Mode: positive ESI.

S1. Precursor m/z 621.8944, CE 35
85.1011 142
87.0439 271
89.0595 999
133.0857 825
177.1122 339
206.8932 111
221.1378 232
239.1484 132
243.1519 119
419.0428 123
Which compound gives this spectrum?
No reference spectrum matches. No formula scored well. Fragments with one fitting formula: 133.0857 C6H13O3+, 89.0595 C4H9O2+, 87.0439 C4H7O2+, 85.1011 C6H13+. It comes off at 14.6 min.

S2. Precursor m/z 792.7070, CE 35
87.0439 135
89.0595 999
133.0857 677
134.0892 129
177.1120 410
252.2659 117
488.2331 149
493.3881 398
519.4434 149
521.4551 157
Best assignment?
Best ion formula, uncertain: C49H94NO6+. It comes off at 14.8 min.
Annotated peaks: 521.4551 = C33H61O4+ | 493.3881 = C30H53O5+ | 87.0439 = C4H7O2+

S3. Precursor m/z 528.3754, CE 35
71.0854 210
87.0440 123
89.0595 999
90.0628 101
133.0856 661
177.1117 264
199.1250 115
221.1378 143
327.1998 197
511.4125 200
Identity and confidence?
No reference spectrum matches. Candidate ion formulas, none certain: C25H54NO10+ (53% of fragment height). Fragments with one fitting formula: 133.0856 C6H13O3+, 89.0595 C4H9O2+, 87.0440 C4H7O2+, 71.0854 C5H11+. It comes off at 14.8 min.

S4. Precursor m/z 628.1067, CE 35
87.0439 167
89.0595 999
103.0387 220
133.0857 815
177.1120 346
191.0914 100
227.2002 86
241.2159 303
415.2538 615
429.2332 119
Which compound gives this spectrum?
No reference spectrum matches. No formula scored well. Fragments with one fitting formula: 133.0857 C6H13O3+, 103.0387 C4H7O3+, 89.0595 C4H9O2+, 87.0439 C4H7O2+. It comes off at 15.0 min.

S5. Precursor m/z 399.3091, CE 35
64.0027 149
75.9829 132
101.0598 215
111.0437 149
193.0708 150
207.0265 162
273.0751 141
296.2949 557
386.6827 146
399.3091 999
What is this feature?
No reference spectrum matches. No formula scored well. Fragments with one fitting formula: 111.0437 C6H7O2+, 101.0598 C5H9O2+. It comes off at 15.0 min.

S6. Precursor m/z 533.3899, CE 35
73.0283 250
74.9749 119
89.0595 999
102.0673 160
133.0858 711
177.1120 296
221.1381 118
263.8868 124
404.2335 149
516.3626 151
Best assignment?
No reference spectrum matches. Candidate ion formulas, none certain: C26H53N4O7+ (65% of fragment height). The first would be C26H49N3O7 as [M+NH4]+. Under C26H53N4O7+: fragment formulas: 516.3626 C26H50N3O7+, 73.0283 C3H5O2+. The spectrum may be mixed. It comes off at 15.0 min.

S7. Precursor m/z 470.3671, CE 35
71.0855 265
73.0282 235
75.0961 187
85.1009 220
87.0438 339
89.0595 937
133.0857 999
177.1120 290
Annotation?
Best ion formula, uncertain: C23H52NO8+. Confidence 0.65. It comes off at 15.0 min.
Structure candidates for C23H48O8 [M+NH4]+, most likely first: CCCCCCCCCOCCOCCOCCOCCOCCOCCOCCO: 30% | not listed: 70%
Annotated peaks: 177.1120 = C8H17O4+ | 133.0857 = C6H13O3+ | 89.0595 = C4H9O2+ | 87.0438 = C4H7O2+ | 85.1009 = C6H13+ | 73.0282 = C3H5O2+ | 71.0855 = C5H11+

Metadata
Source: Homo sapiens
Mass spectrometer: Obitrap ID-X Tribrid
Study design: Human tibial bone from four body donors was sampled fresh and again after skeletonisation outdoors at several post-mortem intervals. Metabolomics and lipidomics were run to find markers that separate fresh from decomposed bone and estimate the post-mortem interval.
Decomposition stage: Fresh
Method: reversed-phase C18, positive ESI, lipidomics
Time: 2-10 days (fresh, pre-placement)
Material: tibial bone
Clinical group: deceased body donor
Study: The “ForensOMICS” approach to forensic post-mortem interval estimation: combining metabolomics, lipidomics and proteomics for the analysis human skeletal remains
